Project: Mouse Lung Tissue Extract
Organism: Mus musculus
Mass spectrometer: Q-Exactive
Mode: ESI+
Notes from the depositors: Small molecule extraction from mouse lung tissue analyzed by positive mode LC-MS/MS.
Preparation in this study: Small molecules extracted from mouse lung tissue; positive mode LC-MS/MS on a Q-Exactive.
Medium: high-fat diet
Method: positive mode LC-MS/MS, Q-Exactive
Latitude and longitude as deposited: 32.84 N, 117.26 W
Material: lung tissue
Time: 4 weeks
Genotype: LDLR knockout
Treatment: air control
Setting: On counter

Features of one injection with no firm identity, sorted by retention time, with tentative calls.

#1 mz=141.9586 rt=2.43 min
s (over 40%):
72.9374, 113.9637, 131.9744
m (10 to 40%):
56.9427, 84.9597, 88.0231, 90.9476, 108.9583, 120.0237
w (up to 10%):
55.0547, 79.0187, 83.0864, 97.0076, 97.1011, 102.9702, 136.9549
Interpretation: Likely inorganic or metal-containing ion.

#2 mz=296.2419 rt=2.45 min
s (over 40%):
59.0496 [C3H7O+]
m (10 to 40%):
117.0911 [C6H13O2+ (loss of C8H21NO3)], 136.0620, 251.1850 [C12H27O5+ (loss of C2H7N)]
w (up to 10%):
57.0340 [C3H5O+], 60.0529, 85.0285 [C4H5O2+], 175.1330, 252.1881
Interpretation: Ion formula probably C14H34NO5+.
Possible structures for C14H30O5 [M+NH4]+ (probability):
CCOCC(C)OCC(C)OCC(C)OCC(C)O 27%
2-[2-[2-(2-ethoxypropoxy)propoxy]propoxy]propan-1-ol, CCOC(C)COC(C)COC(C)COC(C)CO 8%
CCOCCCOCCCOCCCOCCCO (in silico) 3%
other 62%

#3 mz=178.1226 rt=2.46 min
s (over 40%):
119.0492 [C8H7O+ (loss of C3H9N)], 178.1227 [C11H16NO+ precursor]
m (10 to 40%):
58.0656 [C3H8N+ (loss of C8H8O)], 91.0552 [C7H7+ (loss of C4H9NO)]
w (up to 10%):
88.0217, 120.0542, 155.9750, 172.9527, 174.9850
Interpretation: Ion formula C11H16NO+; adduct and structure open. This scan alone may not settle the call.
Possible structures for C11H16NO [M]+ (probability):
(2-formylphenyl)methyl-trimethylazanium, C[N+](C)(C)Cc1ccccc1C=O 25%
(3-formylphenyl)methyl-trimethylazanium, C[N+](C)(C)Cc1cccc(C=O)c1 20%
trimethyl(phenacyl)azanium, C[N+](C)(C)CC(=O)c1ccccc1 9%
other 46%

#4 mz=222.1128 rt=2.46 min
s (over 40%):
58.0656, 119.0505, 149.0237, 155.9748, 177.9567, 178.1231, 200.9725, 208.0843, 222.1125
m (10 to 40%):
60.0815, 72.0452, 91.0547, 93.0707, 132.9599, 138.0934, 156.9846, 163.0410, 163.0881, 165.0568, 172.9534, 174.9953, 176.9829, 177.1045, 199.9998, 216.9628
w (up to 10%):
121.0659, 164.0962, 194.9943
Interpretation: Likely formula C12H15NO3 ([M+H]+, ion C12H16NO3+). Much of the strong signal is not assigned to this ion.

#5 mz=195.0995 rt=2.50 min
s (over 40%):
135.0443 [C8H7O2+ (loss of C3H8O)], 195.1022 [C11H15O3+ precursor]
m (10 to 40%):
58.0656, 109.1025 [C8H13+ (loss of C3H2O3)], 136.0494, 150.0926, 172.9539, 178.0890
w (up to 10%):
81.0707 [C6H9+ (loss of C5H6O3)], 93.0704 [C7H9+ (loss of C4H6O3)], 95.0862 [C7H11+ (loss of C4H4O3)], 103.9568, 105.0705 [C8H9+ (loss of C3H6O3)], 107.0863 [C8H11+ (loss of C3H4O3)], 109.9596, 119.9517, 125.9657, 131.9522, 131.9759, 135.1183, 137.1342, 144.9839, 149.0975, 149.9628, 167.9731, 172.9803, 178.0517, 190.9654
Interpretation: Likely formula C11H14O3 ([M+H]+, ion C11H15O3+).

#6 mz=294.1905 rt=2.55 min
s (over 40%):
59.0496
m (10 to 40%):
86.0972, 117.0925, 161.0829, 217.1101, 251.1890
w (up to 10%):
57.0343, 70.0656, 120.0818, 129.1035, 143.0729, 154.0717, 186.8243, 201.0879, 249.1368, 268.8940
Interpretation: By mass alone: 129.1035 C6H13N2O+, 120.0818 C8H10N+, 86.0972 C5H12N+, 70.0656 C4H8N+, 59.0496 C3H7O+, 57.0343 C3H5O+. No confident formula. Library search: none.

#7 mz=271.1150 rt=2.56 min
s (over 40%):
271.1148 [C11H20NaO6+ precursor]
m (10 to 40%):
93.0699 [C7H9+ (loss of C4H11NaO6)]
w (up to 10%):
60.0817, 81.0707 [C6H9+ (loss of C5H11NaO6)], 83.0861 [C6H11+ (loss of C5H9NaO6)], 85.0285 [C4H5O2+ (loss of C7H15NaO4)], 91.0550 [C7H7+ (loss of C4H13NaO6)], 105.0711 [C8H9+ (loss of C3H11NaO6)], 107.0857 [C8H11+ (loss of C3H9NaO6)], 109.1025 [C8H13+ (loss of C3H7NaO6)], 122.0285, 125.0435 [C3H9O5+ (loss of C8H11NaO)], 131.0873, 133.1014 [C10H13+ (loss of CH7NaO6)], 149.0979, 151.1118 [C10H15O+ (loss of CH5NaO5)], 168.1408, 213.1165, 214.0931
Interpretation: Likely formula C11H20O6 ([M+Na]+, ion C11H20NaO6+). This ion alone may not settle the call.

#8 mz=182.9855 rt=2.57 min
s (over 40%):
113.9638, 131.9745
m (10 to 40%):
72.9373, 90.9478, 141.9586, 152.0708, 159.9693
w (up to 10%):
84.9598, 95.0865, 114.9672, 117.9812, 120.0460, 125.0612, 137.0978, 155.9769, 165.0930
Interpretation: Likely inorganic or metal-containing ion.

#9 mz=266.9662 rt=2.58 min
s (over 40%):
140.9949 [C2H6O5P+ (loss of CH3O5P)], 168.9897 [C3H6O6P+ (loss of H3PO4)]
m (10 to 40%):
98.9842 [H4O4P+ (loss of C3H5O6P)]
w (up to 10%):
161.0809, 169.9930, 248.9559 [C3H7O9P2+ (loss of H2O)], 266.9659 [C3H9O10P2+ precursor]
Interpretation: [M+H]+ of C3H8O10P2, probably 2,3-Bisphosphoglyceric acid, O=C(O)C(COP(=O)(O)O)OP(=O)(O)O. Class: Organic phosphonic acids and derivatives.
Possible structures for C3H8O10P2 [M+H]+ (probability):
2,3-Bisphosphoglyceric acid, O=C(O)C(COP(=O)(O)O)OP(=O)(O)O 76%
1,3-Bisphosphoglyceric acid, O=C(OP(=O)(O)O)C(O)COP(=O)(O)O 9%
(1,2-dihydroxy-3-oxo-3-phosphonooxypropyl)phosphonic acid, O=C(OP(=O)(O)O)C(O)C(O)P(=O)(O)O 3%
other 12%

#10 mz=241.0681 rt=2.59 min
s (over 40%):
181.0473 [C7H10NaO4+ (loss of C2H4O2)], 241.0680 [C9H14NaO6+ precursor]
m (10 to 40%):
159.0671
w (up to 10%):
69.0705 [C5H9+ (loss of C4H5NaO6)], 76.0399, 81.0705 [C6H9+ (loss of C3H5NaO6)], 95.0866 [C7H11+ (loss of C2H3NaO6)], 159.0549, 194.9459, 196.0449, 217.9609
Interpretation: [M+Na]+ of C9H14O6, probably triacetin, CC(=O)OCC(COC(C)=O)OC(C)=O. Class: Glycerolipids. This scan alone may not settle the call.
Possible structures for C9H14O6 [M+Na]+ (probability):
triacetin, CC(=O)OCC(COC(C)=O)OC(C)=O 84%
other 16%

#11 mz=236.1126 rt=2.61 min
s (over 40%):
159.0652 [C7H11O4+ (loss of C2H7NO2)]
m (10 to 40%):
196.0638
w (up to 10%):
57.0340 [C3H5O+ (loss of C6H13NO5)], 160.0708
Interpretation: [M+NH4]+ of C9H14O6, probably triacetin, CC(=O)OCC(COC(C)=O)OC(C)=O.
Possible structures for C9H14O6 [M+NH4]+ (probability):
triacetin, CC(=O)OCC(COC(C)=O)OC(C)=O 73%
1,1-diacetyloxypropan-2-yl acetate, CC(=O)OC(C)C(OC(C)=O)OC(C)=O 9%
2,2-diacetyloxypropyl acetate, CC(=O)OCC(C)(OC(C)=O)OC(C)=O 4%
other 14%

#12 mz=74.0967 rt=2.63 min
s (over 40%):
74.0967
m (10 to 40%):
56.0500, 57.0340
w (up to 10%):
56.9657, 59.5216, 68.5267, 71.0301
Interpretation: Ion formula probably C4H12N+. This scan alone may not settle the call.

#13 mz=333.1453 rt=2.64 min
s (over 40%):
212.1106 [C11H18NOS+ (loss of C3H7NO4)], 333.1465 [C14H25N2O5S+ precursor]
m (10 to 40%):
70.0658 [C4H8N+], 86.0970 [C5H12N+], 97.0114 [C5H5S+], 109.1019 [C8H13+], 137.0977, 195.0865, 230.1235, 230.1428
w (up to 10%):
76.0220 [C2H6NS+], 84.0453 [C4H6NO+], 84.0814 [C5H10N+], 85.0293 [C4H5O2+], 95.0862 [C7H11+], 110.0720, 111.0817 [C7H11O+], 116.0173 [C4H6NOS+], 129.1034 [C6H13N2O+], 154.1247, 169.0696, 213.1169, 240.1082, 265.8661, 270.1153 [C13H20NO3S+ (loss of CH5NO2)], 272.1357, 298.1131 [C14H20NO4S+ (loss of H2O + NH3)], 315.1387 [C14H23N2O4S+ (loss of H2O)]
Interpretation: Likely formula C14H24N2O5S ([M+H]+, ion C14H25N2O5S+). This scan alone may not settle the call.
Possible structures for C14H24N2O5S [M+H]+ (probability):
O=C(O)CCCCCCCC1NC(C(=O)NCC(=O)O)CS1 (in silico) 12%
other 88%

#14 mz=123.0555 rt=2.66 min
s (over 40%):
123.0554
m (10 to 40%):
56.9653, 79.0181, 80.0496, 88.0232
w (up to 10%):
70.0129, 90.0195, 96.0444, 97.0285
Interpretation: Likely formula C6H6N2O ([M+H]+, ion C6H7N2O+).

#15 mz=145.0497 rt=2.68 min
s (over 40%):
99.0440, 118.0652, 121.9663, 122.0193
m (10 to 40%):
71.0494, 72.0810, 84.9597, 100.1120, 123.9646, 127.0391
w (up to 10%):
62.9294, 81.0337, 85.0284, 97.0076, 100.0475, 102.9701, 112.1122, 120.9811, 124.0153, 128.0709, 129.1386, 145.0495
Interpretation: Ion formula C6H9O4+; adduct and structure open. Much of the strong signal is not assigned to this ion.

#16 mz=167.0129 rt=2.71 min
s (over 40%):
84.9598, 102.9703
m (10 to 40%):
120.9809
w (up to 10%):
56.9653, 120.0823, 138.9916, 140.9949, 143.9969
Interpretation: Likely inorganic or metal-containing ion.

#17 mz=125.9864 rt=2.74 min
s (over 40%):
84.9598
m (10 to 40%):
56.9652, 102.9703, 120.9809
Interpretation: Reads as calcium adduct ion (CaC3H4NO2+).

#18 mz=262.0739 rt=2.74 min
s (over 40%):
170.0811 [C8H12NO3+ (loss of C2H4O2S)], 216.0690 [C9H14NO3S+ (loss of CH2O2)]
m (10 to 40%):
171.0848, 174.0586 [C7H12NO2S+ (loss of C3H4O3)], 202.0535 [C8H12NO3S+ (loss of C2H4O2)], 262.0741 [C10H16NO5S+ precursor]
w (up to 10%):
175.0318, 217.0756
Interpretation: Ion formula probably C10H16NO5S+.

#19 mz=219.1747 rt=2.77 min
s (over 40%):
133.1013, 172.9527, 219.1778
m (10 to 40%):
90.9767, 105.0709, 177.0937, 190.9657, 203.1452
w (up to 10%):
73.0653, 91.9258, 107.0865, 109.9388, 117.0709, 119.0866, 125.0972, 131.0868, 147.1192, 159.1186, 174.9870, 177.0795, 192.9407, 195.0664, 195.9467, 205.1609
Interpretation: By mass alone: 133.1013 C10H13+, 131.0868 C10H11+, 125.0972 C8H13O+, 119.0866 C9H11+, 117.0709 C9H9+, 107.0865 C8H11+, 105.0709 C8H9+. No confident formula. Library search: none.
